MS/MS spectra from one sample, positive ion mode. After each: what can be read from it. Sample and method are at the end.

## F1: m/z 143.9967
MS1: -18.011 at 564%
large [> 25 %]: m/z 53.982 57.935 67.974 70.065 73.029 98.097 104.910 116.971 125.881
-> Likely inorganic or metal-containing ion. Elutes at 640 s. Collision energy 57.

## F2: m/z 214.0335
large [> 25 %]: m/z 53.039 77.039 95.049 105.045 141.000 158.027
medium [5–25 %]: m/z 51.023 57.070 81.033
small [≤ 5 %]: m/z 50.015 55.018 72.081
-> Fragments with one fitting formula: 81.033 C5H5O+, 53.039 C4H5+, 51.023 C4H3+. No formula scored well. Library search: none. The spectrum may be mixed. Elutes at 672 s. Collision energy 57.

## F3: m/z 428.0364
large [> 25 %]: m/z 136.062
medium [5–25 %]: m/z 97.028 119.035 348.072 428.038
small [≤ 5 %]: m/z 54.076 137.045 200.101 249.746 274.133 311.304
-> [M+H]+ of C10H15N5O10P2; best candidate, uncertain: Adenosine 5'-diphosphate, Nc1ncnc2c1ncn2C1OC(COP(=O)(O)OP(=O)(O)O)C(O)C1O. Likely class: Purine nucleotides. Elutes at 685 s. Collision energy 57.
Assigned peaks: 428.038: C10H16N5O10P2+ precursor; 136.062: C5H6N5+; 119.035: C5H3N4+; 97.028: C5H5O2+
Chance of each structure for C10H15N5O10P2 [M+H]+: 0.68 Adenosine 5'-diphosphate, Nc1ncnc2c1ncn2C1OC(COP(=O)(O)OP(=O)(O)O)C(O)C1O; 0.05 Adenosine 3',5'-diphosphate, Nc1ncnc2c1ncn2C1OC(COP(=O)(O)O)C(OP(=O)(O)O)C1O; 0.27 none of these

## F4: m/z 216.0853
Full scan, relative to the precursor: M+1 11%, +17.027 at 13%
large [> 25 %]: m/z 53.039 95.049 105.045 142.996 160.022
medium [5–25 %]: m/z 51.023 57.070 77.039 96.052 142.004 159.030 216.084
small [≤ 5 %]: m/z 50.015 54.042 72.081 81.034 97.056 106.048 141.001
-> Precursor loses C4H8 to 160.022. Fragments with one fitting formula: 105.045 C6H5N2+, 95.049 C6H7O+, 77.039 C6H5+, 57.070 C4H9+, 53.039 C4H5+, 51.023 C4H3+. No formula scored well. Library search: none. Elutes at 721 s. Collision energy 57.

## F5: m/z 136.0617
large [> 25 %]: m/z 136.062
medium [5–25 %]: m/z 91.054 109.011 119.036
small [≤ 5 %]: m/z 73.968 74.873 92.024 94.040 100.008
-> Ion formula C5H6N5+; adduct and structure open. This scan alone may not settle the call. Elutes at 722 s. Collision energy 57.
Assigned peaks: 136.062: C5H6N5+ precursor; 119.036: C5H3N4+; 94.040: C4H4N3+; 92.024: C4H2N3+

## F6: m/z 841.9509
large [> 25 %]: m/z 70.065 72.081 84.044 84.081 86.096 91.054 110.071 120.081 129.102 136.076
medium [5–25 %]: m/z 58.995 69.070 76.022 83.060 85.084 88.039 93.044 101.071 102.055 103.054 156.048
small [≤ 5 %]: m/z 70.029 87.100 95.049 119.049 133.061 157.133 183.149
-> Fragments with one fitting formula: 136.076 C8H10NO+, 129.102 C6H13N2O+, 120.081 C8H10N+, 110.071 C5H8N3+, 103.054 C8H7+, 102.055 C4H8NO2+, 101.071 C4H9N2O+, 93.044 C5H5N2+, 91.054 C7H7+, 88.039 C3H6NO2+, 86.096 C5H12N+, 84.081 C5H10N+, 84.044 C4H6NO+, 83.060 C4H7N2+, 72.081 C4H10N+, 70.065 C4H8N+, 69.070 C5H9+. No formula scored well. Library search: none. The spectrum may be mixed. Elutes at 722 s. Collision energy 57.

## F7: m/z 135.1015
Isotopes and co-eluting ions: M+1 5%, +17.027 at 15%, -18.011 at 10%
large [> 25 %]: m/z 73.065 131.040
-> Ion formula C6H15O3+; adduct and structure open. This scan alone may not settle the call. Elutes at 723 s. Collision energy 57.
Assigned peaks: 73.065: C4H9O+
Chance of each structure for C6H14O3 [M+H]+: 0.25 2-(2-Ethoxyethoxy)ethanol, CCOCCOCCO; 0.75 none of these

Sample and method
Organism or sample type: Homo sapiens; Rickettsia parkeri
Instrument: Thermo Q Exactive HF hybrid Orbitrap
Material: A549 cells
Time: 4 days
Treatment: Rickettsia parkeri infection
Strain: A549
This injection: genotype: Rickettsia parkeri & human
Project: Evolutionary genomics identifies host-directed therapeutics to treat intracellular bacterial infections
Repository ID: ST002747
